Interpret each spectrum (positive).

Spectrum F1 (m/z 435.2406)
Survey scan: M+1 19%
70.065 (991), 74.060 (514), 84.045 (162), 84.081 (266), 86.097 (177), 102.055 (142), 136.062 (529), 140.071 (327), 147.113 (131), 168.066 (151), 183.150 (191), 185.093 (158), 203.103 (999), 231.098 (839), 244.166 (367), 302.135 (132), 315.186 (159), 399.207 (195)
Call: Low-mass fragments fit 168.066 C8H10NO3+, 147.113 C6H15N2O2+, 140.071 C7H10NO2+, 136.062 C5H6N5+, 102.055 C4H8NO2+, 86.097 C5H12N+, 84.045 C4H6NO+, 74.060 C3H8NO+, 70.065 C4H8N+. Possible markers: 136.062 (protonated adenine), 86.097 (leucine or isoleucine immonium), 84.045 (glutamate or glutamine fragment). No confident formula. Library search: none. Observed at 9.4 min. Energy setting: 30.

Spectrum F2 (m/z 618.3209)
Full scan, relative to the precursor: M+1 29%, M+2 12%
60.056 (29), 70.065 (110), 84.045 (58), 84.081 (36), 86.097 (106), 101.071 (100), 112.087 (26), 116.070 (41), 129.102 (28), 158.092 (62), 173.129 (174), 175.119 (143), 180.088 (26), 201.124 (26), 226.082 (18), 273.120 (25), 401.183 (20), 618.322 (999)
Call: Best ion formula, uncertain: C24H44N9O10+. Another ion of the same compound would help confirm this. Confidence 0.88. Observed at 9.3 min. Energy setting: 30.
Peaks:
70.065 C4H8N+
84.045 C4H6NO+
84.081 C5H10N+
86.097 C5H12N+
101.071 C4H9N2O+
112.087 C5H10N3+
116.070 C5H10NO2+
129.102 C6H13N2O+
158.092 C6H12N3O2+
173.129 C8H17N2O2+
175.119 C6H15N4O2+
180.088 C7H10N5O+
201.124 C9H17N2O3+
226.082 C9H12N3O4+
618.322 C24H44N9O10+ (precursor)

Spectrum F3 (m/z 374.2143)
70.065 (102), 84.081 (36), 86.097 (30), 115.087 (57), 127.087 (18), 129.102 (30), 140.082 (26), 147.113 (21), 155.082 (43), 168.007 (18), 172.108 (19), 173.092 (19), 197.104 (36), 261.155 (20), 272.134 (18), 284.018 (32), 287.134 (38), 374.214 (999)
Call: Low-mass fragments fit 173.092 C7H13N2O3+, 172.108 C7H14N3O2+, 155.082 C7H11N2O2+, 147.113 C6H15N2O2+, 140.082 C6H10N3O+, 129.102 C6H13N2O+, 127.087 C6H11N2O+, 115.087 C5H11N2O+, 86.097 C5H12N+, 84.081 C5H10N+, 70.065 C4H8N+. Possible markers: 86.097 (leucine or isoleucine immonium), 84.081 (lysine or pipecolate immonium), 70.065 (proline immonium). Ranked ion formulas (unconfirmed): C14H28N7O5+ (79% of fragment height). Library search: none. Observed at 9.5 min. Energy setting: 30.

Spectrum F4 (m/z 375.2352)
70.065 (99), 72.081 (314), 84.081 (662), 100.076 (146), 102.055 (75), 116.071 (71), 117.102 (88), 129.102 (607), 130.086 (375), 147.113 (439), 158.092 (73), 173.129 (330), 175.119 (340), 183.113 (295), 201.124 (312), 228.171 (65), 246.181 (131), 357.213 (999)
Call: Low-mass fragments fit 173.129 C8H17N2O2+, 158.092 C6H12N3O2+, 147.113 C6H15N2O2+, 130.086 C6H12NO2+, 129.102 C6H13N2O+, 117.102 C5H13N2O+, 116.071 C5H10NO2+, 102.055 C4H8NO2+, 100.076 C5H10NO+, 84.081 C5H10N+, 72.081 C4H10N+, 70.065 C4H8N+. Possible markers: 84.081 (lysine or pipecolate immonium). No confident formula. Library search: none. The spectrum may be mixed. Observed at 9.0 min. Energy setting: 30.

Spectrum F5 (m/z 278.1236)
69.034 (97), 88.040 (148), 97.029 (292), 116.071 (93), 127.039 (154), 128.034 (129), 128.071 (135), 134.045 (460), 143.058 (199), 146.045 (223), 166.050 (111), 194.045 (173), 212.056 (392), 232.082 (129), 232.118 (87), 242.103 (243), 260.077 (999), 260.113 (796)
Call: Likely formula C11H19NO7 ([M+H]+, ion C11H20NO7+). Confidence 0.83. The spectrum may be mixed. Observed at 9.6 min. Energy setting: 30.
Peaks:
69.034 C4H5O+
88.040 C3H6NO2+
97.029 C5H5O2+
116.071 C5H10NO2+
127.039 C6H7O3+
128.034 C5H6NO3+
128.071 C6H10NO2+
134.045 C4H8NO4+
146.045 C5H8NO4+
166.050 C8H8NO3+
194.045 C9H8NO4+
212.056 C9H10NO5+
232.082 C9H14NO6+
232.118 C10H18NO5+
242.103 C11H16NO5+
260.113 C11H18NO6+

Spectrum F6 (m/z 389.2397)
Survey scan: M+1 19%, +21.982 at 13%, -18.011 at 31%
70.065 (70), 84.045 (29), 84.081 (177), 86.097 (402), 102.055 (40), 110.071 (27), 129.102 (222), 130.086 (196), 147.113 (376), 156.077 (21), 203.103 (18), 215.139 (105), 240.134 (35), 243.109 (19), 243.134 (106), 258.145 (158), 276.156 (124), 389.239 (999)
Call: Tentatively glutamylleucyllysine, CC(C)CC(NC(=O)C(N)CCC(=O)O)C(=O)NC(CCCCN)C(=O)O or a related isomer (C17H32N4O6, [M+H]+). Likely class: Polypeptides. Confidence 0.52. Observed at 9.1 min. Energy setting: 30.
Chance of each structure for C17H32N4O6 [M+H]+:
glutamylleucyllysine, CC(C)CC(NC(=O)C(N)CCC(=O)O)C(=O)NC(CCCCN)C(=O)O (0.11)
leucylglutamyllysine, CC(C)CC(N)C(=O)NC(CCC(=O)O)C(=O)NC(CCCCN)C(=O)O (0.09)
glutamylisoleucyllysine, CCC(C)C(NC(=O)C(N)CCC(=O)O)C(=O)NC(CCCCN)C(=O)O (0.06)
IEK, CCC(C)C(N)C(=O)NC(CCC(=O)O)C(=O)NC(CCCCN)C(=O)O (0.04)
something else (0.70)
Peaks:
70.065 C4H8N+
84.045 C4H6NO+
84.081 C5H10N+
86.097 C5H12N+
102.055 C4H8NO2+
110.071 C5H8N3+
129.102 C6H13N2O+
130.086 C6H12NO2+
147.113 C6H15N2O2+
156.077 C6H10N3O2+
203.103 C8H15N2O4+
215.139 C10H19N2O3+
240.134 C11H18N3O3+
243.109 C9H15N4O4+
243.134 C11H19N2O4+
258.145 C11H20N3O4+
276.156 C11H22N3O5+
389.239 C17H33N4O6+ (precursor)

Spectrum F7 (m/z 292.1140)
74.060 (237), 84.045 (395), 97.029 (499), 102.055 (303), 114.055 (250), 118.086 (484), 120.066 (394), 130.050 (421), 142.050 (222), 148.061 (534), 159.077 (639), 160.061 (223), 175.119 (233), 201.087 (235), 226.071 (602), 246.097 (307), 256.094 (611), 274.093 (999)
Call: Likely formula C10H17N3O7 ([M+H]+, ion C10H18N3O7+). Confidence 0.96. The spectrum may be mixed. Observed at 9.1 min. Energy setting: 30.
Peaks:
74.060 C3H8NO+
84.045 C4H6NO+
97.029 C5H5O2+
102.055 C4H8NO2+
114.055 C5H8NO2+
118.086 C5H12NO2+
120.066 C4H10NO3+
130.050 C5H8NO3+
142.050 C6H8NO3+
148.061 C5H10NO4+
159.077 C6H11N2O3+
160.061 C6H10NO4+
201.087 C8H13N2O4+
256.094 C10H14N3O5+

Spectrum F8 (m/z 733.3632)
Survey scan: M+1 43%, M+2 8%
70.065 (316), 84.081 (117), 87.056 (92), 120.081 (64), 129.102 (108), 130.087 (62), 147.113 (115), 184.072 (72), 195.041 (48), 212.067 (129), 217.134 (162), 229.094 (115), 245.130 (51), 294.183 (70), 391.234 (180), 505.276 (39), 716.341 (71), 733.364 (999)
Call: Low-mass fragments fit 147.113 C6H15N2O2+, 130.087 C6H12NO2+, 129.102 C6H13N2O+, 120.081 C8H10N+, 87.056 C3H7N2O+, 70.065 C4H8N+. Possible markers: 120.081 (phenylalanine immonium), 70.065 (proline immonium). No confident formula. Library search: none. Observed at 9.3 min. Energy setting: 30.

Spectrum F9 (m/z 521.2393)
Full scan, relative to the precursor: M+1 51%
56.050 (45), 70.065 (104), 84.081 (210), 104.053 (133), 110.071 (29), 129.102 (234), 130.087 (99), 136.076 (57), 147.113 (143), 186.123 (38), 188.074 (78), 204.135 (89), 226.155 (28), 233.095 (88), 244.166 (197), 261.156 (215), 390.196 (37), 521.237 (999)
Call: Low-mass fragments fit 147.113 C6H15N2O2+, 136.076 C8H10NO+, 130.087 C6H12NO2+, 129.102 C6H13N2O+, 110.071 C5H8N3+, 84.081 C5H10N+, 70.065 C4H8N+, 56.050 C3H6N+. Possible markers: 136.076 (tyrosine immonium), 84.081 (lysine or pipecolate immonium), 70.065 (proline immonium). No confident formula. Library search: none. Observed at 9.5 min. Energy setting: 30.

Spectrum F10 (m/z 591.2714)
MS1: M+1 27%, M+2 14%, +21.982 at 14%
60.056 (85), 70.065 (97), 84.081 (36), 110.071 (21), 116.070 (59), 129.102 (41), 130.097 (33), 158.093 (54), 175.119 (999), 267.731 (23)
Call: Low-mass fragments fit 158.093 C6H12N3O2+, 116.070 C5H10NO2+, 70.065 C4H8N+. Ranked ion formulas (unconfirmed): C34H35N6O4+ (83% of fragment height). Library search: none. Observed at 9.2 min. Energy setting: 30.

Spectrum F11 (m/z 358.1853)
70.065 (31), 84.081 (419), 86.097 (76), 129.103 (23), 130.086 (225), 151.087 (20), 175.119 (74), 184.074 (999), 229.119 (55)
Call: Low-mass fragments fit 130.086 C6H12NO2+, 86.097 C5H12N+, 84.081 C5H10N+. Possible markers: 84.081 (lysine or pipecolate immonium). Ranked ion formulas (unconfirmed): C17H28NO7+ (70% of fragment height). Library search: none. Observed at 9.3 min. Energy setting: 30.

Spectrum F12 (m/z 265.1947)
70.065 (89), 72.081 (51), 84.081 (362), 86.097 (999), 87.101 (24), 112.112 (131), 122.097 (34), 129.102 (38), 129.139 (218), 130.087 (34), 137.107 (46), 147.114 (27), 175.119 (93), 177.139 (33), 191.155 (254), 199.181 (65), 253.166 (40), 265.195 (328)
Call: Low-mass fragments fit 129.139 C7H17N2+, 86.097 C5H12N+, 72.081 C4H10N+. Possible markers: 86.097 (leucine or isoleucine immonium). Ranked ion formulas (unconfirmed): C12H29N2O2S+ (64% of fragment height). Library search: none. Observed at 9.3 min. Energy setting: 30.

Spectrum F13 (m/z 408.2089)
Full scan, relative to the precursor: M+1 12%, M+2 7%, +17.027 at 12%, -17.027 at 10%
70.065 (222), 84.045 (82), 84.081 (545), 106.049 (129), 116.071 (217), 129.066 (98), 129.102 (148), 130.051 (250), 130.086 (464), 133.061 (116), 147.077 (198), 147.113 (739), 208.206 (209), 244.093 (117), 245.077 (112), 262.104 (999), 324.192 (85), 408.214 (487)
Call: Likely formula C16H31N5O5S ([M+H]+, ion C16H32N5O5S+). The selected precursor is its M+2 isotope peak. Confidence 0.89. Observed at 9.5 min. Energy setting: 30.

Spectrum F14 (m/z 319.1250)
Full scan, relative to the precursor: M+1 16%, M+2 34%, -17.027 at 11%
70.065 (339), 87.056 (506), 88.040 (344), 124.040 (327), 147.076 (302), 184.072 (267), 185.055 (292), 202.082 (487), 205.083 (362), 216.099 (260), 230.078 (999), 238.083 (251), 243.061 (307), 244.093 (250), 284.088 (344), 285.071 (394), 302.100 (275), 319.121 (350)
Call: Tentatively Asn-Asp-Ala, CC(NC(=O)C(CC(=O)O)NC(=O)C(N)CC(N)=O)C(=O)O or a related isomer (C11H18N4O7, [M+H]+). Likely class: Polypeptides. Confidence 0.69. Observed at 9.0 min. Energy setting: 30.
Chance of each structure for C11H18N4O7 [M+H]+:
Asn-Asp-Ala, CC(NC(=O)C(CC(=O)O)NC(=O)C(N)CC(N)=O)C(=O)O (0.69)
something else (0.31)
Peaks:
70.065 C4H8N+
87.056 C3H7N2O+
88.040 C3H6NO2+
124.040 C6H6NO2+
147.076 C5H11N2O3+
184.072 C7H10N3O3+
185.055 C7H9N2O4+
202.082 C7H12N3O4+
205.083 C7H13N2O5+
216.099 C8H14N3O4+
230.078 C8H12N3O5+
238.083 C10H12N3O4+
243.061 C9H11N2O6+
244.093 C9H14N3O5+
284.088 C11H14N3O6+

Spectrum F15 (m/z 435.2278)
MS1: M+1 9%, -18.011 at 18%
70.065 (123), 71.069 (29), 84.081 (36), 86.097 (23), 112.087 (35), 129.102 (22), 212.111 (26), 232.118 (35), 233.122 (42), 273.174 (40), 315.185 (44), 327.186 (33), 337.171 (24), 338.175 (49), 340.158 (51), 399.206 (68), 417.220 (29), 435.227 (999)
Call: Likely formula C17H31N5O8 ([M+H]+, ion C17H32N5O8+). Likely class: Carboxylic acids and derivatives. The selected precursor is its M+1 isotope peak. Confidence 0.90. Observed at 9.5 min. Energy setting: 30.

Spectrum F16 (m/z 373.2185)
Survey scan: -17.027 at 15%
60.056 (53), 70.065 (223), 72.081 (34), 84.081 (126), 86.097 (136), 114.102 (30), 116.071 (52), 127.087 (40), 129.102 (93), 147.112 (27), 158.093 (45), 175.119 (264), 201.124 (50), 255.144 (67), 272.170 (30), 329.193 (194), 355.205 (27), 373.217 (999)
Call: Ranked ion formulas (unconfirmed): C15H29N6O5+ (72% of fragment height). The first would be C15H28N6O5 as [M+H]+. Under C15H29N6O5+: peaks explained: 329.193 C13H25N6O4+, 255.144 C11H19N4O3+, 201.124 C9H17N2O3+, 175.119 C6H15N4O2+, 158.093 C6H12N3O2+, 147.112 C6H15N2O2+, 129.102 C6H13N2O+, 127.087 C6H11N2O+, 116.071 C5H10NO2+, 114.102 C5H12N3+, 86.097 C5H12N+, 84.081 C5H10N+, 72.081 C4H10N+, 70.065 C4H8N+. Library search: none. Observed at 9.3 min. Energy setting: 30.

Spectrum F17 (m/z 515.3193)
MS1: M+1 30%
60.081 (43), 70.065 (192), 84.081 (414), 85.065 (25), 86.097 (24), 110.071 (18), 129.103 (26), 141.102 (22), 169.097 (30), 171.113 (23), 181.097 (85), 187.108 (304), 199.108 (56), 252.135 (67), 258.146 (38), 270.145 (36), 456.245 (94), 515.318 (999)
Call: Best ion formula, uncertain: C23H43N6O7+. The call may need more than this one scan. Confidence 0.62. Observed at 9.5 min. Energy setting: 30.
Peaks:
60.081 C3H10N+
70.065 C4H8N+
84.081 C5H10N+
85.065 C5H9O+
86.097 C5H12N+
110.071 C5H8N3+
129.103 C6H13N2O+
141.102 C7H13N2O+
169.097 C8H13N2O2+
171.113 C8H15N2O2+
181.097 C9H13N2O2+
187.108 C8H15N2O3+
199.108 C9H15N2O3+
252.135 C12H18N3O3+
258.146 C11H20N3O4+
270.145 C12H20N3O4+
456.245 C20H34N5O7+
515.318 C23H43N6O7+ (precursor)

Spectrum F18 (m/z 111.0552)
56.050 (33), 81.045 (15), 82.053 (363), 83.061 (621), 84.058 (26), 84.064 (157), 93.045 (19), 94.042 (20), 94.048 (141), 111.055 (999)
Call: [M+H]+ of C5H6N2O; best candidate, uncertain: Imidazole-4-acetaldehyde, O=CCc1c[nH]cn1. Likely class: Azoles. Confidence 0.50. The spectrum may be mixed. Observed at 9.1 min. Energy setting: 30.
Chance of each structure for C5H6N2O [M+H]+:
Imidazole-4-acetaldehyde, O=CCc1c[nH]cn1 (0.50)
something else (0.50)
Peaks:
56.050 C3H6N+
83.061 C4H7N2+
111.055 C5H7N2O+ (precursor)

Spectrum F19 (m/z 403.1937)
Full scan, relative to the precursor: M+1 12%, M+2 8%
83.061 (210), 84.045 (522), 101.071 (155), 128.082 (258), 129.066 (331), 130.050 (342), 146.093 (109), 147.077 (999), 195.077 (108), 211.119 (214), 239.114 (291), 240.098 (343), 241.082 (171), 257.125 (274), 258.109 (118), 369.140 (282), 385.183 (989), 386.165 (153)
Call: Tentatively Gln-Gln-Gln, NC(=O)CCC(N)C(=O)NC(CCC(N)=O)C(=O)NC(CCC(N)=O)C(=O)O or a related isomer (C15H26N6O7, [M+H]+). Confidence 0.52. Observed at 9.5 min. Energy setting: 30.
Chance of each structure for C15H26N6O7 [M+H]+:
Gln-Gln-Gln, NC(=O)CCC(N)C(=O)NC(CCC(N)=O)C(=O)NC(CCC(N)=O)C(=O)O (0.38)
something else (0.62)
Peaks:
83.061 C4H7N2+
84.045 C4H6NO+
101.071 C4H9N2O+
128.082 C5H10N3O+
129.066 C5H9N2O2+
130.050 C5H8NO3+
146.093 C5H12N3O2+
147.077 C5H11N2O3+
195.077 C9H11N2O3+
211.119 C9H15N4O2+
239.114 C10H15N4O3+
240.098 C10H14N3O4+
241.082 C10H13N2O5+
257.125 C10H17N4O4+
258.109 C10H16N3O5+
385.183 C15H25N6O6+

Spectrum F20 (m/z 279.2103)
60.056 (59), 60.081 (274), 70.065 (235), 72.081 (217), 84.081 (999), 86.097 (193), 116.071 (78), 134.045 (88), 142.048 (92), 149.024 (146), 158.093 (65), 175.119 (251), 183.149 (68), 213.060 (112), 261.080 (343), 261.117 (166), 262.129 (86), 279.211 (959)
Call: Low-mass fragments fit 86.097 C5H12N+, 72.081 C4H10N+, 70.065 C4H8N+, 60.081 C3H10N+. Possible markers: 86.097 (leucine or isoleucine immonium), 70.065 (proline immonium). No confident formula. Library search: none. Observed at 9.4 min. Energy setting: 30.

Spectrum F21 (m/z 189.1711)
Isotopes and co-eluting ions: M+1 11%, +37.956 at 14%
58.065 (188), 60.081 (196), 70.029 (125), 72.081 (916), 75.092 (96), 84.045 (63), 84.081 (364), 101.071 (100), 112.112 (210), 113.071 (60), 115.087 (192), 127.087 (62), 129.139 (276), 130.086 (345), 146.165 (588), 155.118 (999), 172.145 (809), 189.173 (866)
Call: Neutral losses: NH3 to 172.145, HNCO to 146.165. Ranked ion formulas (unconfirmed): C8H21N4O+ (76% of fragment height). The first would be C8H20N4O as [M+H]+. Under C8H21N4O+: fragments: 172.145 C8H18N3O+, 146.165 C7H20N3+, 129.139 C7H17N2+, 115.087 C5H11N2O+, 112.112 C7H14N+, 101.071 C4H9N2O+, 84.081 C5H10N+, 84.045 C4H6NO+, 75.092 C3H11N2+, 72.081 C4H10N+, 70.029 C3H4NO+, 60.081 C3H10N+, 58.065 C3H8N+. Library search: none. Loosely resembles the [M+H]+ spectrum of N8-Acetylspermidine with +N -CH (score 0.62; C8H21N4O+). Observed at 9.1 min. Energy setting: 30.

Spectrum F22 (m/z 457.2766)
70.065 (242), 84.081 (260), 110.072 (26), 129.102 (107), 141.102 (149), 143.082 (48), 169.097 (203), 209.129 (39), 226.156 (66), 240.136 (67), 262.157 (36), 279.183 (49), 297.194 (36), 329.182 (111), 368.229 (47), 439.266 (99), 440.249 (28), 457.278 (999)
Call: Neutral losses: H2O to 439.266. Low-mass fragments fit 169.097 C8H13N2O2+, 143.082 C6H11N2O2+, 141.102 C7H13N2O+, 129.102 C6H13N2O+, 110.072 C5H8N3+, 84.081 C5H10N+, 70.065 C4H8N+. Possible markers: 84.081 (lysine or pipecolate immonium), 70.065 (proline immonium). Ranked ion formulas (unconfirmed): C20H37N6O6+ (94% of fragment height). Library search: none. Observed at 9.4 min. Energy setting: 30.

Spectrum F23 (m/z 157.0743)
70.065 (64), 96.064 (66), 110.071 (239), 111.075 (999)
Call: No confident formula. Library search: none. The spectrum may be mixed. Observed at 9.1 min. Energy setting: 30.

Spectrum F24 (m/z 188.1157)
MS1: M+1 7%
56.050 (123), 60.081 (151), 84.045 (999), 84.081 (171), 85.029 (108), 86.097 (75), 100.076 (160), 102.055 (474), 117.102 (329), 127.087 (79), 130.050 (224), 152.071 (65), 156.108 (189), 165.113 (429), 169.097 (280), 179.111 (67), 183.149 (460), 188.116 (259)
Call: Low-mass fragments fit 130.050 C5H8NO3+, 127.087 C6H11N2O+, 117.102 C5H13N2O+, 84.081 C5H10N+, 60.081 C3H10N+, 56.050 C3H6N+. Possible markers: 84.081 (lysine or pipecolate immonium). No confident formula. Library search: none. Observed at 9.1 min. Energy setting: 30.

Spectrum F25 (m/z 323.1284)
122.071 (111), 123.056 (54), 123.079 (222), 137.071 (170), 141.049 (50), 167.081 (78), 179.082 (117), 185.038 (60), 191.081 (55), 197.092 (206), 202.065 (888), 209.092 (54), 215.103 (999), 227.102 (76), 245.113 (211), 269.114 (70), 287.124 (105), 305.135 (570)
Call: Low-mass fragments fit 167.081 C8H11N2O2+, 137.071 C7H9N2O+, 123.056 C6H7N2O+, 122.071 C6H8N3+. No confident formula. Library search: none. The spectrum may be mixed. Observed at 9.3 min. Energy setting: 30.

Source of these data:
MS platform: Thermo Q Exactive HF hybrid Orbitrap
Study design: Mice of the genetically resistant CBA/J strain were switched for two days to a free L-amino acid diet, a casein diet or vivarium chow, without infection. Small intestinal content metabolomics asks how dietary amino acids change the gut metabolome that supports Salmonella Typhimurium colonization.
Run type: pooled QC
This injection: material: Feces; chromatography: HILIC; XBridge BEH Amide (100 x 2.1mm,2.5um)
Study: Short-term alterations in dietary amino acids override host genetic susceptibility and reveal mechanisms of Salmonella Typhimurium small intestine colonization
